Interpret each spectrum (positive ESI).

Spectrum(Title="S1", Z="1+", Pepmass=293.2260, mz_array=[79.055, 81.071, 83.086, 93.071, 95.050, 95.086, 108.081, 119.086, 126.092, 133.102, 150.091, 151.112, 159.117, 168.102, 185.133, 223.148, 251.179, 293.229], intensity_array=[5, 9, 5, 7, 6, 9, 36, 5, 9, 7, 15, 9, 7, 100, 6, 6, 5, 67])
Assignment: Best ion formula, uncertain: C22H29+. This ion alone may not settle the call. Much of the strong signal is not assigned to this ion. Eluted at 4.5 min.

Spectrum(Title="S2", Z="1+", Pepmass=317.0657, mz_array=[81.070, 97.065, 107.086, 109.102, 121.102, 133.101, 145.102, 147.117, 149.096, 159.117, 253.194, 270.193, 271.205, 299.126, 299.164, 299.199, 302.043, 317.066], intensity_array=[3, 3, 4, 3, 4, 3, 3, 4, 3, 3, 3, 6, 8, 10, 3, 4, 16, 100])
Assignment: Best ion formula, uncertain: C16H13O7+. Eluted at 3.5 min.

Spectrum(Title="S3", Z="1+", Pepmass=549.4018, mz_array=[75.983, 107.086, 115.087, 127.107, 158.093, 161.971, 175.119, 257.106], intensity_array=[23, 30, 30, 23, 63, 29, 100, 49], label=["", "C8H11+", "C5H11N2O+", "", "C6H12N3O2+", "", "C6H15N4O2+", "C15H15NO3+•"])
Assignment: [M+H]+ of C30H52N4O5; a weak lead is Arg-UDCA, CC(CCC(=O)NC(CCCNC(=N)N)C(=O)O)C1CCC2C3C(O)CC4CC(O)CCC4(C)C3CCC12C or something close to it. Eluted at 4.5 min.
Ranked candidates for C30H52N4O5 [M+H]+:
- Arg-UDCA, CC(CCC(=O)NC(CCCNC(=N)N)C(=O)O)C1CCC2C3C(O)CC4CC(O)CCC4(C)C3CCC12C (0.17)
- Arg-DCA, CC(CCC(=O)NC(CCCNC(=N)N)C(=O)O)C1CCC2C3CCC4CC(O)CCC4(C)C3CC(O)C12C (0.03)
- none of these (0.80)

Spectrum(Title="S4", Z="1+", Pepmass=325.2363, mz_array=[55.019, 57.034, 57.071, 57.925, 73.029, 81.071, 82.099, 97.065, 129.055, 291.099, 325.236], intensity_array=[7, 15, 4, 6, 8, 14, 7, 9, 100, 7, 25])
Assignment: By mass alone: 129.055 C6H9O3+, 97.065 C6H9O+, 81.071 C6H9+. Formula candidates: C19H33O4+ (score 0.34, explains 47%). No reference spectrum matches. Eluted at 6.2 min.

Spectrum(Title="S5", Z="1+", Pepmass=277.1432, mz_array=[81.071, 97.102, 107.086, 109.065, 121.102, 123.081, 135.081, 149.096, 157.102, 175.113, 189.128, 213.164, 217.123, 231.138, 231.174, 241.122, 259.133, 277.144], intensity_array=[22, 21, 20, 17, 25, 26, 47, 25, 20, 17, 21, 25, 22, 59, 100, 26, 55, 91], label=["C6H9+", "C7H13+", "C8H11+", "C7H9O+", "C9H13+", "C8H11O+", "C9H11O+", "C10H13O+", "C12H13+", "C12H15O+", "C13H17O+ loss of C3H4O3", "", "C14H17O2+ loss of C2H4O2", "C15H19O2+ loss of CH2O2", "", "C16H17O2+ loss of 2 H2O", "C16H19O3+ loss of H2O", "precursor"])
Assignment: Ion formula C16H21O4+; adduct and structure open. Eluted at 3.9 min.
Ranked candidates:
- CC(=CCC1=C(C)C(=O)C(C)=C(C)C1=O)CCC(=O)O as [M+H]+ (0.10)
- Cc1c(C)c(O)c(C=CC2(C)CCC(=O)O2)c(C)c1O as [M+H]+ (0.05)
- Tocopheronic acid, CC1=C(C)C(=O)C(CCC(C)(O)CCC(=O)O)=C(C)C1=O as [M+H-H2O]+ (0.04)
- none of these (0.81)

Spectrum(Title="S6", Z="1+", Pepmass=173.0962, mz_array=[98.855, 99.004, 105.070, 109.898, 116.019, 117.070, 122.019, 129.070, 131.086, 145.065, 145.101, 146.060, 149.941, 150.014, 158.073, 173.096], intensity_array=[5, 5, 5, 4, 4, 10, 18, 7, 26, 20, 26, 5, 6, 30, 6, 100], label=["", "", "C8H9+ loss of C4H4O", "", "", "C9H9+ loss of C3H4O", "", "C10H9+ loss of C2H4O", "C10H11+ loss of C2H2O", "C10H9O+ loss of C2H4", "C11H13+ loss of CO", "", "", "", "C11H10O+•", "precursor"])
Assignment: Ion formula C12H13O+; adduct and structure open. Eluted at 3.2 min.

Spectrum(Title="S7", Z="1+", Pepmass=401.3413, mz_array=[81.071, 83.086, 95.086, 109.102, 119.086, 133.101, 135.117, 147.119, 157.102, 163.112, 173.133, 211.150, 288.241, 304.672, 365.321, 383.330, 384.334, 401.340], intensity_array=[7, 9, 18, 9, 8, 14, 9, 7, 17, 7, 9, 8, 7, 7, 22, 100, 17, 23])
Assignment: Ion formula C27H45O2+; adduct and structure open. Eluted at 8.4 min.

Spectrum(Title="S8", Z="1+", Pepmass=439.2762, mz_array=[69.071, 81.070, 93.070, 95.086, 107.086, 109.102, 121.101, 128.032, 133.101, 135.117, 147.117, 161.132, 165.091, 175.148, 352.245, 407.174, 421.267, 439.277], intensity_array=[6, 7, 5, 10, 7, 10, 10, 16, 8, 9, 8, 8, 7, 5, 21, 6, 7, 100], label=["C5H9+", "C6H9+", "C7H9+", "C7H11+", "C8H11+", "C8H13+", "C9H13+", "C3H7NNaO3+", "C10H13+", "C10H15+", "C11H15+", "C12H17+", "C10H13O2+", "C13H19+", "", "", "C21H38N2NaO5+ loss of H2O", "precursor"])
Assignment: Ion C21H40N2NaO6+, likely [M+Na]+ of C21H40N2O6; structure open. A better scan would help confirm this. Eluted at 6.0 min.

Spectrum(Title="S9", Z="1+", Pepmass=403.2841, mz_array=[81.071, 107.086, 109.102, 119.086, 145.101, 147.117, 151.076, 159.117, 191.107, 199.147, 211.148, 213.164, 231.174, 325.252, 326.257, 335.236, 353.248, 371.258], intensity_array=[14, 10, 10, 10, 26, 57, 34, 12, 36, 11, 14, 10, 12, 100, 11, 12, 31, 54], label=["C6H9+", "C8H11+", "C8H13+", "C9H11+", "C11H13+", "C11H15+", "C9H11O2+", "C12H15+", "C12H15O2+", "", "C16H19+", "C16H21+", "C16H23O+", "", "", "", "C24H33O2+ loss of CH6O2", "C24H35O3+ loss of CH4O"])
Assignment: Ion C25H39O4+, likely [M+H]+ of C25H38O4; structure open. Likely class: Steroids and steroid derivatives. Eluted at 6.5 min.
Ranked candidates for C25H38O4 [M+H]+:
- COC(=O)CCC(C)C1CCC2C3CCC4CC(=O)CCC4(C)C3CC(=O)C12C (0.27)
- COC(=O)CCC(C)C1CCC2C3CCC4CC5CCC4(C)C3(O5)C(=O)CC12C (0.05)
- COC(=O)CCC(C)C1CCC2C3C(=O)CC4CCCCC4(C)C3C(=O)CC12C (0.03)
- none of these (0.65)

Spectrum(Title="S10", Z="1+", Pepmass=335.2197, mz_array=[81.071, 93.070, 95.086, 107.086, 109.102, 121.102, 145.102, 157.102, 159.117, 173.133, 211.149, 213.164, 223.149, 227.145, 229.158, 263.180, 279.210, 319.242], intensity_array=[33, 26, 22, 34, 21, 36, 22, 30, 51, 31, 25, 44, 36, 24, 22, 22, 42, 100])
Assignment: By mass alone: 121.102 C9H13+, 109.102 C8H13+, 107.086 C8H11+, 95.086 C7H11+, 93.070 C7H9+, 81.071 C6H9+. No confident formula. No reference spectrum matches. Eluted at 5.3 min.

Spectrum(Title="S11", Z="1+", Pepmass=446.3091, mz_array=[75.027, 92.053, 107.086, 131.086, 147.117, 159.117, 174.095, 185.133, 199.148, 209.132, 213.162, 227.144, 227.179, 319.243, 337.253, 428.299, 429.300, 446.309], intensity_array=[100, 30, 9, 7, 9, 10, 16, 9, 9, 10, 14, 7, 10, 19, 29, 45, 8, 12], label=["C3H7S+", "C3H10NS+", "C8H11+", "C10H11+", "C11H15+", "C12H15+", "C8H16NOS+", "C14H17+", "C15H19+", "C16H17+", "", "C16H19O+", "", "C24H31+", "C24H33O+", "C27H42NOS+ loss of H2O", "", "precursor"])
Assignment: Best ion formula, uncertain: C27H44NO2S+. Eluted at 4.5 min.

Spectrum(Title="S12", Z="1+", Pepmass=337.2523, mz_array=[81.070, 95.086, 107.086, 119.086, 121.101, 145.101, 149.133, 159.117, 199.148, 201.163, 209.133, 225.163, 227.143, 255.174, 293.227, 309.258, 319.242, 337.253], intensity_array=[9, 10, 10, 8, 8, 16, 8, 10, 11, 8, 25, 8, 15, 20, 8, 22, 28, 100], label=["C6H9+", "C7H11+", "C8H11+", "C9H11+", "C9H13+", "C11H13+", "C11H17+", "C12H15+", "C15H19+", "C15H21+", "C16H17+", "C17H21+", "C16H19O+", "", "C22H29+ loss of C2H4O", "C23H33+ loss of CO", "", "precursor"])
Assignment: Ion formula C24H33O+; adduct and structure open. Eluted at 6.4 min.

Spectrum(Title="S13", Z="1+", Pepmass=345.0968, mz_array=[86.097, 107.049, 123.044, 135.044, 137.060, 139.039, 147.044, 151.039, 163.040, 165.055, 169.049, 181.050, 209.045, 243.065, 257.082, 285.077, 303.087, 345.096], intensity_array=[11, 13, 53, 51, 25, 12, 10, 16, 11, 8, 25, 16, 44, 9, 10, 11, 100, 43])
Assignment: Losses from the precursor: C2H2O to 303.087, C2H4O2 to 285.077. By mass alone: 139.039 C7H7O3+, 123.044 C7H7O2+, 107.049 C7H7O+, 86.097 C5H12N+. No confident formula. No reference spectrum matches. Eluted at 3.1 min.

Spectrum(Title="S14", Z="1+", Pepmass=484.2434, mz_array=[55.055, 81.070, 83.086, 95.061, 105.070, 107.086, 112.087, 119.086, 126.092, 145.101, 152.071, 220.134, 271.143, 331.165, 359.161, 360.162, 466.345, 484.246], intensity_array=[6, 6, 8, 84, 8, 7, 72, 6, 13, 7, 9, 6, 9, 25, 100, 13, 9, 10], label=["C4H7+", "C6H9+", "C6H11+", "C5H7N2+", "C8H9+", "C8H11+", "C5H10N3+", "C9H11+", "C7H12NO+", "C11H13+", "C8H10NO2+", "C13H18NO2+", "", "C18H23N2O4+", "C19H23N2O5+", "", "", "precursor"])
Assignment: Ion formula C26H34N3O6+; adduct and structure open. Likely class: Tetrapyrroles and derivatives. A better scan would help confirm this. Eluted at 4.1 min.

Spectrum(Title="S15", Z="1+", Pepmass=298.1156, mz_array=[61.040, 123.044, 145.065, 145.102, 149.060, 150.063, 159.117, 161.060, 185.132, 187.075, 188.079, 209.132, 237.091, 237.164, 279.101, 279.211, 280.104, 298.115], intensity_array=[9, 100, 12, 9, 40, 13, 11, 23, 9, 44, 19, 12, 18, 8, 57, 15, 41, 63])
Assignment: Best ion formula, uncertain: C18H17O4+. What was isolated is the M+1 isotope of that ion. Eluted at 2.6 min.

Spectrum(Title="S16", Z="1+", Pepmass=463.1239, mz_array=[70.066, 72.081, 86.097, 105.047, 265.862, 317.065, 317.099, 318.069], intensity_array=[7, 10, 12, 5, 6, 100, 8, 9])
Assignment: Formula candidates: C26H24ClN2O2S+ (score 0.67, explains 92%). The first would be C26H23ClN2O2S as [M+H]+. Under C26H24ClN2O2S+: assigned ions: 317.099 C21H17OS+, 105.047 C5H10Cl+, 86.097 C5H12N+, 72.081 C4H10N+, 70.066 C4H8N+. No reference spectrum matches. Eluted at 2.9 min.

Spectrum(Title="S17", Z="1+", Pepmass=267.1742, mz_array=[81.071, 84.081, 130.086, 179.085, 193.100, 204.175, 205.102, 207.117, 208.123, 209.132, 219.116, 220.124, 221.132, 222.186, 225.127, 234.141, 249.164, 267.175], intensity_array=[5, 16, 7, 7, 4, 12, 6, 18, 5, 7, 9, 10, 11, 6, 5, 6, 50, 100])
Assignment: Losses from the precursor: H2O to 249.164, C3H6 to 225.127, C2H6O to 221.132. By mass alone: 81.071 C6H9+. No confident formula. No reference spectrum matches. Eluted at 3.5 min.

Spectrum(Title="S18", Z="1+", Pepmass=261.1121, mz_array=[91.055, 95.050, 119.049, 119.086, 133.101, 145.101, 147.044, 147.080, 148.052, 159.117, 165.055, 201.091, 201.128, 215.145, 215.180, 243.102, 243.138, 261.112], intensity_array=[4, 4, 9, 3, 3, 5, 5, 4, 7, 9, 12, 3, 4, 4, 15, 9, 7, 100], label=["C7H7+", "C6H7O+", "C8H7O+", "C9H11+", "C10H13+", "C11H13+", "C9H7O2+", "C10H11O+", "C9H8O2+•", "C12H15+", "C9H9O3+ loss of C6H8O", "C13H13O2+ loss of C2H4O2", "", "", "", "C15H15O3+ loss of H2O", "", "precursor"])
Assignment: Ion formula C15H17O4+; adduct and structure open. Eluted at 4.1 min.

Spectrum(Title="S19", Z="1+", Pepmass=621.1234, mz_array=[140.068, 167.070, 180.078, 190.063, 193.050, 207.065, 208.073, 209.044, 219.029, 221.045, 325.071, 353.065, 357.096, 385.092, 396.085, 397.092, 413.084, 414.095], intensity_array=[100, 64, 36, 23, 30, 50, 35, 25, 64, 79, 19, 23, 33, 64, 32, 68, 36, 59], label=["", "C9H11O3+", "C10H12O3+•", "C11H10O3+•", "C10H9O4+", "C11H11O4+", "C11H12O4+•", "C10H9O5+", "C11H7O5+", "C11H9O5+", "C18H13O6+", "C19H13O7+", "", "C20H17O8+", "C21H16O8+•", "C21H17O8+", "", "C21H18O9+•"])
Assignment: Best ion formula, uncertain: C31H25O14+. Eluted at 4.5 min.

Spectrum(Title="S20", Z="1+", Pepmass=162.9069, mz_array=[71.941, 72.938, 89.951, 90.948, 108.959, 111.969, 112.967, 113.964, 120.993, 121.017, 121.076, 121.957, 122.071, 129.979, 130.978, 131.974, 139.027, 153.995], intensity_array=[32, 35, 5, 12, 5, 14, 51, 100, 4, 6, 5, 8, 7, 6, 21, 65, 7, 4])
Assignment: Likely inorganic or metal-containing ion. Eluted at 11.9 min.

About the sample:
Organism or sample type: Rattus norvegicus
Instrument: Q Exactive
Treatment: prebiotic diet (GOS and polydextrose)
Material: feces
Time: time point 2
Latitude and longitude as deposited: 42.06 N, 87.67 W
Strain: Sprague Dawley
Method: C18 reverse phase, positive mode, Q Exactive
Extract: methanol-water methanol-water (1:1)
Data set: ONR Primary - Stool and Plasma
